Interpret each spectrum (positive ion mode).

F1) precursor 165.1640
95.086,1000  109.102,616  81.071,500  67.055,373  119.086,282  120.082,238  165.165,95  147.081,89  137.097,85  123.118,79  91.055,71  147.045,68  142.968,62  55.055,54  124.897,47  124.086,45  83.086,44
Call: Mass differences fit C4H8 to 109.102. Tentative formulas, best first: C12H21+ (54% of fragment height). Under C12H21+: peaks explained: 123.118 C9H15+, 109.102 C8H13+, 95.086 C7H11+, 83.086 C6H11+, 81.071 C6H9+, 67.055 C5H7+. RT 17.4 min.

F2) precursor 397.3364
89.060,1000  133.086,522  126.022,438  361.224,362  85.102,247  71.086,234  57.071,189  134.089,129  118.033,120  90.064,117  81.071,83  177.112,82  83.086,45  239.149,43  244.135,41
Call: Small ions: 89.060 C4H9O2+, 85.102 C6H13+, 81.071 C6H9+, 71.086 C5H11+, 57.071 C4H9+. RT 17.5 min.

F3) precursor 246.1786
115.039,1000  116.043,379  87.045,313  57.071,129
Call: Best ion formula, uncertain: C13H25O4+. The selected precursor is its M+1 isotope peak. (p = 0.59). RT 17.5 min.

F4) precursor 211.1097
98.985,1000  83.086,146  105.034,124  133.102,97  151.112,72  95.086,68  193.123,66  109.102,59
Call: [M+H]+ of C8H19O4P; a weak lead is Di-n-butyl phosphate, CCCCOP(=O)(O)OCCCC or something close to it. Likely class: Organic phosphoric acids and derivatives. (p = 0.52). RT 17.5 min.
Assigned peaks: 109.102 C8H13+ (loss of H7O4P); 98.985 H4O4P+ (loss of C8H16); 95.086 C7H11+ (loss of CH9O4P); 83.086 C6H11+ (loss of C2H9O4P)
Structure candidates for C8H19O4P [M+H]+, most likely first: Di-n-butyl phosphate, CCCCOP(=O)(O)OCCCC 0.37; not listed 0.63

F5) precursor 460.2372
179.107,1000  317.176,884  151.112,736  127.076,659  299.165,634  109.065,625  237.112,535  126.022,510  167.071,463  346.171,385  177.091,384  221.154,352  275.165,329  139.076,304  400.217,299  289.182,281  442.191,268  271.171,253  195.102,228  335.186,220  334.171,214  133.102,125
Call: Mass differences fit C2H4O2 to 400.217. Small ions: 133.102 C10H13+. Tentative formulas, best first: C22H38NO7S+ (92% of fragment height). RT 17.5 min.

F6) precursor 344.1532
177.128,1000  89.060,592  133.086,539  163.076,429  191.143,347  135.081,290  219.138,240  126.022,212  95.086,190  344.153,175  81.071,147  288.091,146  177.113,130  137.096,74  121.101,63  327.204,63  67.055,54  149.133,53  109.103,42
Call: Best ion formula, uncertain: C16H26NO5S+. Another ion of the same compound would help confirm this. (p = 0.72). RT 17.5 min.
Assigned peaks: 344.153 C16H26NO5S+ (precursor); 288.091 C12H18NO5S+ (loss of C4H8); 219.138 C14H19O2+ (loss of C2H7NO3S); 191.143 C13H19O+ (loss of C3H7NO4S); 177.128 C12H17O+ (loss of C4H9NO4S); 177.113 C8H17O4+ (loss of C8H9NOS); 163.076 C10H11O2+ (loss of C6H15NO3S); 149.133 C11H17+ (loss of C5H9NO5S); 137.096 C9H13O+; 135.081 C9H11O+; 133.086 C6H13O3+; 126.022 C2H8NO3S+; 121.101 C9H13+; 109.103 C8H13+; 95.086 C7H11+; 89.060 C4H9O2+; 81.071 C6H9+; 67.055 C5H7+

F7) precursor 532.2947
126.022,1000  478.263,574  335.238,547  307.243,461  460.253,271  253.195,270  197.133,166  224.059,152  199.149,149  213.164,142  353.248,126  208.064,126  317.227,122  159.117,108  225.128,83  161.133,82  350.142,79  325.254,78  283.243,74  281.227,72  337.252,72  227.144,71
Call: Likely formula C26H45NO8S ([M+H]+, ion C26H46NO8S+). Likely class: Steroids and steroid derivatives. (p = 0.89). RT 17.5 min.
Assigned peaks: 478.263 C26H40NO5S+ (loss of 3 H2O); 460.253 C26H38NO4S+ (loss of H8O4); 353.248 C24H33O2+ (loss of C2H13NO6S); 337.252 C24H33O+ (loss of C2H13NO7S); 335.238 C24H31O+ (loss of C2H15NO7S); 325.254 C23H33O+; 317.227 C24H29+; 307.243 C23H31+; 283.243 C21H31+; 281.227 C21H29+; 253.195 C19H25+; 227.144 C16H19O+; 225.128 C16H17O+; 224.059 C7H14NO5S+; 213.164 C16H21+; 208.064 C7H14NO4S+; 199.149 C15H19+; 197.133 C15H17+; 161.133 C12H17+; 159.117 C12H15+; 126.022 C2H8NO3S+
Structure candidates for C26H45NO8S [M+H]+, most likely first: CC(CC(O)C(=O)NCCS(=O)(=O)O)C1CCC2C3C(O)CC4CC(O)CCC4(C)C3CC(O)C12C 0.45; CC(CC(O)C(=O)NCCS(=O)(=O)O)C1CC(O)C2C3C(O)CC4CC(O)CCC4(C)C3CCC12C 0.07; not listed 0.48

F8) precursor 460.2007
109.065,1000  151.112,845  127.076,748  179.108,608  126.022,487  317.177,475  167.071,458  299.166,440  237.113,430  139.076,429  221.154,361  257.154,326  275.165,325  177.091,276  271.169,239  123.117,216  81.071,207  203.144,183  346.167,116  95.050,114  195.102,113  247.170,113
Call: Tentative formulas, best first: C21H34NO8S+ (100% of fragment height). Under C21H34NO8S+: main product ions: 346.167 C19H24NO5+, 317.177 C19H25O4+, 299.166 C19H23O3+, 275.165 C17H23O3+, 271.169 C18H23O2+, 257.154 C17H21O2+, 247.170 C16H23O2+, 237.113 C13H17O4+, 221.154 C14H21O2+, 203.144 C14H19O+, 195.102 C11H15O3+, 179.108 C11H15O2+, 177.091 C11H13O2+, 167.071 C9H11O3+, 151.112 C10H15O+, 139.076 C8H11O2+, 127.076 C7H11O2+, 126.022 C2H8NO3S+, 123.117 C9H15+, 109.065 C7H9O+, 95.050 C6H7O+, 81.071 C6H9+. RT 17.6 min.

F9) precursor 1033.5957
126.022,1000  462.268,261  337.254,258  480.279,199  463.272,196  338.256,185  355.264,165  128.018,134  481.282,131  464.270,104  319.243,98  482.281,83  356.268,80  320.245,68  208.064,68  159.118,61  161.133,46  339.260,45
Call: The ion is C52H91N2O14S2+. The selected precursor is its M+2 isotope peak. (p = 0.90). RT 17.6 min.

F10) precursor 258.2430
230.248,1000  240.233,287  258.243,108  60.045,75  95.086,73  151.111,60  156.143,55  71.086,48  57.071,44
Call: Likely formula C15H31NO2 ([M+H]+, ion C15H32NO2+). A better scan would help confirm this. (p = 0.87). RT 17.6 min.
Assigned peaks: 258.243 C15H32NO2+ (precursor); 240.233 C15H30NO+ (loss of H2O); 230.248 C14H32NO+ (loss of CO); 95.086 C7H11+ (loss of C8H21NO2); 71.086 C5H11+ (loss of C10H21NO2); 60.045 C2H6NO+ (loss of C13H26O); 57.071 C4H9+
Structure candidates for C15H31NO2 [M+H]+, most likely first: CCCCCCCCCCCCN(C=O)CCO (in silico) 0.18; not listed 0.82

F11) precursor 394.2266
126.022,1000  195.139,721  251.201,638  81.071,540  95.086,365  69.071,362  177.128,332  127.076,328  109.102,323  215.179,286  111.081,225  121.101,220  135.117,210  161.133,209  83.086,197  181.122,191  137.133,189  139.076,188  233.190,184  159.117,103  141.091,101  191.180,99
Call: Best ion formula, uncertain: C18H36NO6S+. A better scan would help confirm this. (p = 0.74). RT 17.6 min.
Assigned peaks: 251.201 C16H27O2+ (loss of C2H9NO4S); 233.190 C16H25O+ (loss of C2H11NO5S); 215.179 C16H23+ (loss of C2H13NO6S); 195.139 C12H19O2+ (loss of C6H17NO4S); 191.180 C14H23+; 181.122 C11H17O2+; 177.128 C12H17O+; 161.133 C12H17+; 159.117 C12H15+; 141.091 C8H13O2+; 139.076 C8H11O2+; 137.133 C10H17+; 135.117 C10H15+; 127.076 C7H11O2+; 121.101 C9H13+; 111.081 C7H11O+; 109.102 C8H13+; 95.086 C7H11+; 83.086 C6H11+; 81.071 C6H9+; 69.071 C5H9+

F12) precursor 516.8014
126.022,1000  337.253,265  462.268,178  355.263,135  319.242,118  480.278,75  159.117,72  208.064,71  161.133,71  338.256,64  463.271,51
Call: Small ions: 161.133 C12H17+, 159.117 C12H15+. RT 17.7 min.

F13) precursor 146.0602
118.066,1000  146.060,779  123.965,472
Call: The ion is C9H8NO+. A better scan would help confirm this. (p = 0.98). RT 17.7 min.
Assigned peaks: 146.060 C9H8NO+ (precursor); 118.066 C8H8N+ (loss of CO)

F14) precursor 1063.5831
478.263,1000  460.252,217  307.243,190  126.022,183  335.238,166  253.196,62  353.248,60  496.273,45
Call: Best ion formula, uncertain: C52H91N2O16S2+. Likely class: Steroids and steroid derivatives. (p = 0.66). RT 17.8 min.
Assigned peaks: 253.196 C19H25+; 126.022 C2H8NO3S+

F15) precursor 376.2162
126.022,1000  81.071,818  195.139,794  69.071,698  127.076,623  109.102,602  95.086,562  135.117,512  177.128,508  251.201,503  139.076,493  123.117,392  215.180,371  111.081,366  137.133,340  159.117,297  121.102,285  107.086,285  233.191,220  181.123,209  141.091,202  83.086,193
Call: Tentative formulas, best first: C18H34NO5S+ (100% of fragment height); C20H31N3O2P+ (100% of fragment height). The first would be C18H33NO5S as [M+H]+. Under C18H34NO5S+: fragment formulas: 251.201 C16H27O2+, 233.191 C16H25O+, 215.180 C16H23+, 195.139 C12H19O2+, 181.123 C11H17O2+, 177.128 C12H17O+, 159.117 C12H15+, 141.091 C8H13O2+, 139.076 C8H11O2+, 137.133 C10H17+, 135.117 C10H15+, 127.076 C7H11O2+, 126.022 C2H8NO3S+, 123.117 C9H15+, 121.102 C9H13+, 111.081 C7H11O+, 109.102 C8H13+, 107.086 C8H11+, 95.086 C7H11+, 83.086 C6H11+, 81.071 C6H9+, 69.071 C5H9+. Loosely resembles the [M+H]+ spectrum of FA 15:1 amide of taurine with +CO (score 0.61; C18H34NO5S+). RT 17.8 min.

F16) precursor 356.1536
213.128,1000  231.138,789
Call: Best ion formula, uncertain: C17H26NO5S+. (p = 0.71). RT 17.9 min.
Assigned peaks: 231.138 C15H19O2+ (loss of C2H7NO3S); 213.128 C15H17O+ (loss of C2H9NO4S)

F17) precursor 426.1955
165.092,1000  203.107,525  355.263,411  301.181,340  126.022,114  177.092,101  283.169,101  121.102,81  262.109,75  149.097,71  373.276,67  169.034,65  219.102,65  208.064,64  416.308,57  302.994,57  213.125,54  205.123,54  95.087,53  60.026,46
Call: Likely formula C21H31NO6S ([M+H]+, ion C21H32NO6S+). (p = 0.76). RT 18.0 min.
Assigned peaks: 301.181 C19H25O3+ (loss of C2H7NO3S); 262.109 C14H16NO4+ (loss of C7H16O2S); 219.102 C13H15O3+; 208.064 C7H14NO4S+; 205.123 C13H17O2+; 203.107 C13H15O2+; 177.092 C11H13O2+; 165.092 C10H13O2+; 149.097 C10H13O+; 126.022 C2H8NO3S+; 121.102 C9H13+; 95.087 C7H11+

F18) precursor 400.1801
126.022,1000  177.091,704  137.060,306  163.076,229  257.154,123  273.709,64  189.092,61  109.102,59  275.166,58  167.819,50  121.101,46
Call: Likely formula C19H29NO6S ([M+H]+, ion C19H30NO6S+). (p = 0.84). RT 18.0 min.
Assigned peaks: 275.166 C17H23O3+ (loss of C2H7NO3S); 257.154 C17H21O2+ (loss of C2H9NO4S); 189.092 C12H13O2+; 177.091 C11H13O2+; 163.076 C10H11O2+; 137.060 C8H9O2+; 126.022 C2H8NO3S+; 121.101 C9H13+; 109.102 C8H13+
Structure candidates for C19H29NO6S [M+H]+, most likely first: Cc1cc(O)cc2c1OC(C)(CCCC(C)C(=O)NCCS(=O)(=O)O)CC2 (in silico) 0.17; not listed 0.83

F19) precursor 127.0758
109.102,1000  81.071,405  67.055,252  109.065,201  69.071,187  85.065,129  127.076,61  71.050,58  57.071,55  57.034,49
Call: Likely formula C7H10O2 ([M+H]+, ion C7H11O2+). (p = 0.87). RT 18.1 min.
Assigned peaks: 127.076 C7H11O2+ (precursor); 109.065 C7H9O+ (loss of H2O); 85.065 C5H9O+ (loss of C2H2O); 81.071 C6H9+ (loss of CH2O2); 71.050 C4H7O+ (loss of C3H4O); 69.071 C5H9+ (loss of C2H2O2); 67.055 C5H7+ (loss of C2H4O2); 57.071 C4H9+ (loss of C3H2O2); 57.034 C3H5O+ (loss of C4H6O)

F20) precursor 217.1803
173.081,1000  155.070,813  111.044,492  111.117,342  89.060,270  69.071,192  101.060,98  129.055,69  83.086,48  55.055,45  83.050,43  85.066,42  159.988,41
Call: Likely formula C12H24O3 ([M+H]+, ion C12H25O3+). RT 18.2 min.

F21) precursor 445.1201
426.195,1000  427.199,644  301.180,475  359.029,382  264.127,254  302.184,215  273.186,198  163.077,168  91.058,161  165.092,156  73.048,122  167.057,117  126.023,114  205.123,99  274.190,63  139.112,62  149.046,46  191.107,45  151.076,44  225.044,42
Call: Reads as metal adduct ion. (p = 0.74). RT 18.3 min.

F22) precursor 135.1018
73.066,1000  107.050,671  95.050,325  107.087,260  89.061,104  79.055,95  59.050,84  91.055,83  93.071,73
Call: [M+H]+ of C6H14O3, probably 2-(2-Ethoxyethoxy)ethanol, CCOCCOCCO. RT 18.3 min.

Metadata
Organism: Mus musculus
Instrument: Q-Exactive
Study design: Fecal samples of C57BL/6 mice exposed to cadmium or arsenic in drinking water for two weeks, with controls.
This injection: material: feces; strain: C57BL/6; time: 2 weeks exposure; method: nanoLC Q-Exactive positive DDA; medium: drinking water
Study: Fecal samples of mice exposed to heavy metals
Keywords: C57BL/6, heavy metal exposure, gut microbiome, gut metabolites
